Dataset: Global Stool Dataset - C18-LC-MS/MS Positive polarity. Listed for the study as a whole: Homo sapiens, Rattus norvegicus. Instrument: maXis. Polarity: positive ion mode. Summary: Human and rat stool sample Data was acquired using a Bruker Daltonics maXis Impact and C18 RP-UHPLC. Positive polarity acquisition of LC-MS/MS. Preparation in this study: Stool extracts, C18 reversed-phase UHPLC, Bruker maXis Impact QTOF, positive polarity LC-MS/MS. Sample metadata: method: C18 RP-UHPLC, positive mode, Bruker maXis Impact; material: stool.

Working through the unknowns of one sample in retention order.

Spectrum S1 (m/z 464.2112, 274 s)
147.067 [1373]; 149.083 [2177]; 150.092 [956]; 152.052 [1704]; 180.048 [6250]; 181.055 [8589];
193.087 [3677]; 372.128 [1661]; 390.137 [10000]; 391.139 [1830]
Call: Candidate ion formulas, none certain: C19H34N3O8S+ (score 0.09, explains 100%). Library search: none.

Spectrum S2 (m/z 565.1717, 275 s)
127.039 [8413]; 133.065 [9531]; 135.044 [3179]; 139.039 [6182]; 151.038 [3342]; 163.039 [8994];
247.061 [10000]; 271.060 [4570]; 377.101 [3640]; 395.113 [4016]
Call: Ion C30H29O11+, likely [M+H]+ of C30H28O11; structure open. Confidence 0.76.
Fragment ions: 395.113: C22H19O7+; 377.101: C22H17O6+; 271.060: C15H11O5+; 247.061: C13H11O5+; 163.039: C9H7O3+; 151.038: C8H7O3+; 139.039: C7H7O3+; 135.044: C8H7O2+; 133.065: C9H9O+; 127.039: C6H7O3+

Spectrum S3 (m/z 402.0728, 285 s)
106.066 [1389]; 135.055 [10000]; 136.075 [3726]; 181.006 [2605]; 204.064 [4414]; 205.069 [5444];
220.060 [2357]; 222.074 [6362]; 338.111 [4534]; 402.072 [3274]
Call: Tentatively Cc1c(OCC(F)(F)F)ccnc1CS(=O)(=O)c1nc2ccc(O)cc2[nH]1 (C16H14F3N3O4S, [M+H]+). Confidence 0.69.
Fragment ions: 402.072: C16H15F3N3O4S+ precursor; 338.111: C16H15F3N3O2+ (O2S lost); 136.075: C8H10NO+; 135.055: C7H7N2O+
Candidates for C16H14F3N3O4S [M+H]+, with the chance of each: Cc1c(OCC(F)(F)F)ccnc1CS(=O)(=O)c1nc2ccc(O)cc2[nH]1, p=69%; Cc1c(OCC(F)(F)F)cc[n+]([O-])c1CS(=O)(=O)c1nc2ccccc2[nH]1, p=4%; something else, p=27%

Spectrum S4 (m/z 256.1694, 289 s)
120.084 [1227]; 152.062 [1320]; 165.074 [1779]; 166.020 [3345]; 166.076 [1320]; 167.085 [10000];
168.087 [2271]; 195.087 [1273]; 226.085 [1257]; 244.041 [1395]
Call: No confident formula. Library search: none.

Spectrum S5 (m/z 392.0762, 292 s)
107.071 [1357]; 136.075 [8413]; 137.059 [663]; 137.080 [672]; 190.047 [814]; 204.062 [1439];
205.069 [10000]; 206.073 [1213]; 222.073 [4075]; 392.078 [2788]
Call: Candidate ion formulas, none certain: C17H18N3O4S2+ (score 0.55, explains 97%). The first would be C17H17N3O4S2 as [M+H]+. If C17H18N3O4S2+: fragment formulas: 205.069 C12H13OS+, 190.047 C6H12N3S2+, 107.071 C4H11O3+. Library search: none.

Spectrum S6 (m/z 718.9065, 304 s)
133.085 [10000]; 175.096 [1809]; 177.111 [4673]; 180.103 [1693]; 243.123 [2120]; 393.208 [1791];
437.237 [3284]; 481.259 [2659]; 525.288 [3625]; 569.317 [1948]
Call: No confident formula. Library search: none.

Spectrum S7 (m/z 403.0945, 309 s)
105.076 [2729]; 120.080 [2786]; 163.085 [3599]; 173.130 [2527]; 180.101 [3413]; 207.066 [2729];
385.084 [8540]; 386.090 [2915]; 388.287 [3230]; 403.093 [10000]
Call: Neutral losses: H2O to 385.084. Candidate ion formulas, none certain: C14H19N4O8S+ (score 0.11, explains 81%). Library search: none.

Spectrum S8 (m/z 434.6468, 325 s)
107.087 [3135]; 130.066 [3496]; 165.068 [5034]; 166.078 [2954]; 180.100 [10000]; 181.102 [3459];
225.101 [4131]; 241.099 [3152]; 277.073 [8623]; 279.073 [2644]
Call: Low-mass fragments fit 130.066 C9H8N+, 107.087 C8H11+. No confident formula. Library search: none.
